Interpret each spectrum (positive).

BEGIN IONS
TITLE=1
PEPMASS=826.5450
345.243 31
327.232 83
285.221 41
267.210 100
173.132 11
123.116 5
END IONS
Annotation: Low-mass fragments fit 123.116 C9H15+. Observed at 192 s.

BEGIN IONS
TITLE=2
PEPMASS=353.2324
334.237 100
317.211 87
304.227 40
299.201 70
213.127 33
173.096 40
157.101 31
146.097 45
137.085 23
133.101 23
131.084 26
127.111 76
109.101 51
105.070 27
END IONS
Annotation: Best ion formula, uncertain: C20H33O5+. Observed at 335 s.
Peak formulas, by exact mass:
105.070 = C8H9+
109.101 = C8H13+
173.096 = C12H13O+
299.201 = C20H27O2+ loss of 3 H2O
317.211 = C20H29O3+ loss of 2 H2O

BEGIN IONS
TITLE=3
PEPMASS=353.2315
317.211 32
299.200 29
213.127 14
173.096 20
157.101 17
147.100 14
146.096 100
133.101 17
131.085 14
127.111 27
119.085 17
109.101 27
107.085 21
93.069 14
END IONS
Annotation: Likely formula C20H32O5 ([M+H]+, ion C20H33O5+). Observed at 353 s.
Peak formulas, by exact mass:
93.069 = C7H9+
107.085 = C8H11+
109.101 = C8H13+
119.085 = C9H11+
173.096 = C12H13O+
299.200 = C20H27O2+ loss of 3 H2O
317.211 = C20H29O3+ loss of 2 H2O

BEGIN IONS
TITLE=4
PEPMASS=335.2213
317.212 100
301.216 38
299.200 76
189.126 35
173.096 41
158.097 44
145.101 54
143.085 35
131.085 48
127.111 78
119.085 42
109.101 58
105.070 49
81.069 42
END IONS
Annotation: Ion formula C20H31O4+; adduct and structure open. Observed at 355 s.
Peak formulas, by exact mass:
81.069 = C6H9+
105.070 = C8H9+
109.101 = C8H13+
119.085 = C9H11+
173.096 = C12H13O+
299.200 = C20H27O2+ loss of 2 H2O

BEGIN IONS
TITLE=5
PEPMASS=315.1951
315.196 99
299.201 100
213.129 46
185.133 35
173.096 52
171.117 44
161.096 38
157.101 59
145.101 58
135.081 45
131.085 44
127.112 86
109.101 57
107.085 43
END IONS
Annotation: Ion formula C20H27O3+; adduct and structure open. Observed at 372 s.
Peak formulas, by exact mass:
107.085 = C8H11+
109.101 = C8H13+
135.081 = C9H11O+
161.096 = C11H13O+
173.096 = C12H13O+
315.196 = C20H27O3+ precursor

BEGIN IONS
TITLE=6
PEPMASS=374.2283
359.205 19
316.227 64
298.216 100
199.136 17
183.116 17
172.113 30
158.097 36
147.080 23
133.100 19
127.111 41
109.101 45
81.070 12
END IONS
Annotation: Low-mass fragments fit 158.097 C11H12N+, 109.101 C8H13+, 81.070 C6H9+. Observed at 375 s.

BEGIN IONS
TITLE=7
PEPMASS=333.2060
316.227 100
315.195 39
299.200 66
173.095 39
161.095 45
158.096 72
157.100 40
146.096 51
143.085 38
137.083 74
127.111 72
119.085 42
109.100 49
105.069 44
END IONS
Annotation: Likely formula C20H28O4 ([M+H]+, ion C20H29O4+). Observed at 382 s.
Peak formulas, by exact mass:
105.069 = C8H9+
109.100 = C8H13+
119.085 = C9H11+
161.095 = C11H13O+
173.095 = C12H13O+
315.195 = C20H27O3+ loss of H2O

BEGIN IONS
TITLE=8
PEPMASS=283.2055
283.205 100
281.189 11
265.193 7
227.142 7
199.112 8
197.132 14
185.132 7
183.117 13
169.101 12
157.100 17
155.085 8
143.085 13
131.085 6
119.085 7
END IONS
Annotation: Ion formula C20H27O+; adduct and structure open. Observed at 383 s.
Peak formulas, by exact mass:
119.085 = C9H11+
155.085 = C12H11+
199.112 = C14H15O+ loss of C6H12
227.142 = C16H19O+ loss of C4H8
265.193 = C20H25+ loss of H2O
283.205 = C20H27O+ precursor

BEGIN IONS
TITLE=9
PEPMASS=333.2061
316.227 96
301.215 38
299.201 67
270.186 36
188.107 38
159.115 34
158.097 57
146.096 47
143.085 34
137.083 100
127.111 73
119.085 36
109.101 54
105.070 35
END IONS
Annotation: Likely formula C20H28O4 ([M+H]+, ion C20H29O4+). Observed at 383 s.
Peak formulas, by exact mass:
105.070 = C8H9+
109.101 = C8H13+
119.085 = C9H11+

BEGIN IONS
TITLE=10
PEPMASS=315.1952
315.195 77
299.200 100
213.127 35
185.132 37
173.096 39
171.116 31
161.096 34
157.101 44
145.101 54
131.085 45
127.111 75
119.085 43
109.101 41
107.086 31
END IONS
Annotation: Ion formula C20H27O3+; adduct and structure open. Observed at 387 s.
Peak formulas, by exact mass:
107.086 = C8H11+
109.101 = C8H13+
119.085 = C9H11+
161.096 = C11H13O+
173.096 = C12H13O+
213.127 = C15H17O+
315.195 = C20H27O3+ precursor

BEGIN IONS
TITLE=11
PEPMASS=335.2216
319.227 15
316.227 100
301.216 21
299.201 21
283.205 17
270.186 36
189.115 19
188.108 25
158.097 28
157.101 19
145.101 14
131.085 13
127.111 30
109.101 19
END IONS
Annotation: Likely formula C20H30O4 ([M+H]+, ion C20H31O4+). Observed at 388 s.

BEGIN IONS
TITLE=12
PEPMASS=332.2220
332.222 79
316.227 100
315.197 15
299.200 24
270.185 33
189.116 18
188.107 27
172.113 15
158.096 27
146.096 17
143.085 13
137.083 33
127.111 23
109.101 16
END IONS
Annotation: Ion formula C20H30NO3+; adduct and structure open. Another ion of the same compound would help confirm this. Observed at 388 s.
Peak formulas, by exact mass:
109.101 = C8H13+
158.096 = C11H12N+
188.107 = C12H14NO+
270.185 = C18H24NO+ loss of C2H6O2
332.222 = C20H30NO3+ precursor

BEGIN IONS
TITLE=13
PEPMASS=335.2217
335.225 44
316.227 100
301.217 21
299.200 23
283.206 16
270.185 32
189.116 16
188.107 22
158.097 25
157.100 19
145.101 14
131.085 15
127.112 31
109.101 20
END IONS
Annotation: Likely formula C20H30O4 ([M+H]+, ion C20H31O4+). Observed at 389 s.

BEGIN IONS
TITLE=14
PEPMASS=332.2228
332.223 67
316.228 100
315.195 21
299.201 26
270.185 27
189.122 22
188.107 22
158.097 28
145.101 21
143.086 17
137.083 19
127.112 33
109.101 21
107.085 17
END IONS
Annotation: Precursor loses NH3 to 315.195. Tentative formulas, best first: C20H30NO3+, score 0.76. If right, neutral C20H29NO3, [M+H]+. If C20H30NO3+: assigned ions: 315.195 C20H27O3+, 270.185 C18H24NO+, 188.107 C12H14NO+, 158.097 C11H12N+, 109.101 C8H13+, 107.085 C8H11+. Observed at 390 s.

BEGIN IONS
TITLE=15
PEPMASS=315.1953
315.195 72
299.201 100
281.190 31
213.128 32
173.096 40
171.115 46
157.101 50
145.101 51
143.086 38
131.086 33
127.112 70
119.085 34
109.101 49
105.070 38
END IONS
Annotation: Ion formula C20H27O3+; adduct and structure open. Observed at 390 s.
Peak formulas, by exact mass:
105.070 = C8H9+
109.101 = C8H13+
119.085 = C9H11+
173.096 = C12H13O+
213.128 = C15H17O+
315.195 = C20H27O3+ precursor

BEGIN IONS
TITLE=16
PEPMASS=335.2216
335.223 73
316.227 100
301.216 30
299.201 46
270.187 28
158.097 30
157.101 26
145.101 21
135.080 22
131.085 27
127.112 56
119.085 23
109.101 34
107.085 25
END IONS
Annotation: Likely formula C20H30O4 ([M+H]+, ion C20H31O4+). Observed at 390 s.
Peak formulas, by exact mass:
107.085 = C8H11+
109.101 = C8H13+
119.085 = C9H11+
135.080 = C9H11O+
299.201 = C20H27O2+ loss of 2 H2O
335.223 = C20H31O4+ precursor

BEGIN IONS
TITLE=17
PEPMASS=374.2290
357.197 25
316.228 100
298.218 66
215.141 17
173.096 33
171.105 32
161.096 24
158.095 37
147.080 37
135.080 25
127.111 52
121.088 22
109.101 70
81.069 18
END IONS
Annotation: Low-mass fragments fit 158.095 C11H12N+, 135.080 C9H11O+, 109.101 C8H13+, 81.069 C6H9+. Observed at 395 s.

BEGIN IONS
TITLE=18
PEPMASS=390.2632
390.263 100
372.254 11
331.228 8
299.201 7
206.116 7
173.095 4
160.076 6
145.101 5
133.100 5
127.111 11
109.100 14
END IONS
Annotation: Likely formula C23H35NO4 ([M+H]+, ion C23H36NO4+). Observed at 395 s.
Peak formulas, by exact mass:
109.100 = C8H13+
160.076 = C10H10NO+
173.095 = C12H13O+
206.116 = C12H16NO2+
299.201 = C20H27O2+ loss of C3H9NO2
390.263 = C23H36NO4+ precursor

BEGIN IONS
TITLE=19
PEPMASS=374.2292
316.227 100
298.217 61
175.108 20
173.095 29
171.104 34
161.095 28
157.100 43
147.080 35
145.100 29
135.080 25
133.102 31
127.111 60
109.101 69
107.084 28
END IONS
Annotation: Low-mass fragments fit 135.080 C9H11O+, 109.101 C8H13+. Observed at 396 s.

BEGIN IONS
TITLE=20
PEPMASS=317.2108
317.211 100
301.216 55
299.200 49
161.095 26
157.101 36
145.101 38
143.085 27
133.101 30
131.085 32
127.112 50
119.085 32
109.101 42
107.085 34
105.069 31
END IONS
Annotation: Ion formula C20H29O3+; adduct and structure open. Observed at 397 s.
Peak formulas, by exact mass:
105.069 = C8H9+
107.085 = C8H11+
109.101 = C8H13+
119.085 = C9H11+
161.095 = C11H13O+
299.200 = C20H27O2+ loss of H2O
317.211 = C20H29O3+ precursor

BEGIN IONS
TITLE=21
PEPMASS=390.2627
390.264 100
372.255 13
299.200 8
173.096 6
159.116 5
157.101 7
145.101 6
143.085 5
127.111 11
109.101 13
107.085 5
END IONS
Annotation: Best ion formula, uncertain: C23H36NO4+. Observed at 398 s.
Peak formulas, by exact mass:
107.085 = C8H11+
109.101 = C8H13+
173.096 = C12H13O+
299.200 = C20H27O2+ loss of C3H9NO2
390.264 = C23H36NO4+ precursor

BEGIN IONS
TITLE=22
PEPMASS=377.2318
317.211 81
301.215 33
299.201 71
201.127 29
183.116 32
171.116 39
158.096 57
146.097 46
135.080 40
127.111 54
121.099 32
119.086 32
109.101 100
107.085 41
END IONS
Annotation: Likely formula C22H32O5 ([M+H]+, ion C22H33O5+). Observed at 400 s.
Peak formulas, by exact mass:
107.085 = C8H11+
109.101 = C8H13+
119.086 = C9H11+
135.080 = C9H11O+
201.127 = C14H17O+
299.201 = C20H27O2+ loss of C2H6O3
301.215 = C20H29O2+ loss of C2H4O3
317.211 = C20H29O3+ loss of C2H4O2

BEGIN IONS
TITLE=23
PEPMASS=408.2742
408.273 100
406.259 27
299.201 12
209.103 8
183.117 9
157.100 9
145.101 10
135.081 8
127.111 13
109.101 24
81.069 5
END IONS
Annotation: Best ion formula, uncertain: C23H38NO5+. Observed at 401 s.
Peak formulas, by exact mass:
81.069 = C6H9+
109.101 = C8H13+
135.081 = C9H11O+
209.103 = C11H15NO3+•
299.201 = C20H27O2+
408.273 = C23H38NO5+ precursor

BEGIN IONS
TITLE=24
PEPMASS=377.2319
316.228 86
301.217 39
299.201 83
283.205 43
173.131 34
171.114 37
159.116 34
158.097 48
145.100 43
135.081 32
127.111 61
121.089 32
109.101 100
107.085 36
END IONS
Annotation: Likely formula C22H32O5 ([M+H]+, ion C22H33O5+). Observed at 401 s.
Peak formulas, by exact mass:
107.085 = C8H11+
109.101 = C8H13+
135.081 = C9H11O+
283.205 = C20H27O+ loss of C2H6O4
299.201 = C20H27O2+ loss of C2H6O3
301.217 = C20H29O2+ loss of C2H4O3

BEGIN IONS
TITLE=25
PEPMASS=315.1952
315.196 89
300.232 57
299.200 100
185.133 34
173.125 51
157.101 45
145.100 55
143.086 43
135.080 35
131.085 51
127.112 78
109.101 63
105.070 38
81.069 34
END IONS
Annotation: Ion formula C20H27O3+; adduct and structure open. Observed at 402 s.
Peak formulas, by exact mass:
81.069 = C6H9+
105.070 = C8H9+
109.101 = C8H13+
135.080 = C9H11O+
315.196 = C20H27O3+ precursor

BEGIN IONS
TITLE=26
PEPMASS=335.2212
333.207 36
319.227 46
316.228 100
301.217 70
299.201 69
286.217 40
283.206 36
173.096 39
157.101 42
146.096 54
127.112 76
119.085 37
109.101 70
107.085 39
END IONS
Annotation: Likely formula C20H30O4 ([M+H]+, ion C20H31O4+). Observed at 403 s.
Peak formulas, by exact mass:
107.085 = C8H11+
109.101 = C8H13+
119.085 = C9H11+
173.096 = C12H13O+
299.201 = C20H27O2+ loss of 2 H2O

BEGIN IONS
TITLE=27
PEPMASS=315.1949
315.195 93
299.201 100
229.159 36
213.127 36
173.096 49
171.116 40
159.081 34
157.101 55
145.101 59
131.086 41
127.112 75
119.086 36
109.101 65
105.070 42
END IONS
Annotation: Ion formula C20H27O3+; adduct and structure open. Observed at 403 s.
Peak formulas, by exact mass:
105.070 = C8H9+
109.101 = C8H13+
119.086 = C9H11+
159.081 = C11H11O+
173.096 = C12H13O+
213.127 = C15H17O+
229.159 = C16H21O+ loss of C4H6O2
315.195 = C20H27O3+ precursor

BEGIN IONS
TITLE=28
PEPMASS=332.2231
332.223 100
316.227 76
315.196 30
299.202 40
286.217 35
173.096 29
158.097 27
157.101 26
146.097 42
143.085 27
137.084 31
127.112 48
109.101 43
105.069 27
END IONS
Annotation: Best ion formula, uncertain: C20H30NO3+. Another ion of the same compound would help confirm this. Observed at 403 s.
Peak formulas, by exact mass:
105.069 = C8H9+
109.101 = C8H13+
158.097 = C11H12N+
173.096 = C12H13O+
286.217 = C19H28NO+ loss of CH2O2
315.196 = C20H27O3+ loss of NH3
332.223 = C20H30NO3+ precursor

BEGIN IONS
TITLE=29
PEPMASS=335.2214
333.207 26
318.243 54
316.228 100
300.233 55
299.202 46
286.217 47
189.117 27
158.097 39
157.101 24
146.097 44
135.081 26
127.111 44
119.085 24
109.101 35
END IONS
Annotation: Ion formula C20H31O4+; adduct and structure open. Another ion of the same compound would help confirm this. Observed at 404 s.

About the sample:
Organism: Dictyota pinnatifida
Acquired on: impact II
Preparation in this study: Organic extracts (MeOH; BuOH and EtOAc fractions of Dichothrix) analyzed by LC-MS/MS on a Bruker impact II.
Data set: Sea Urchin Feeding studies
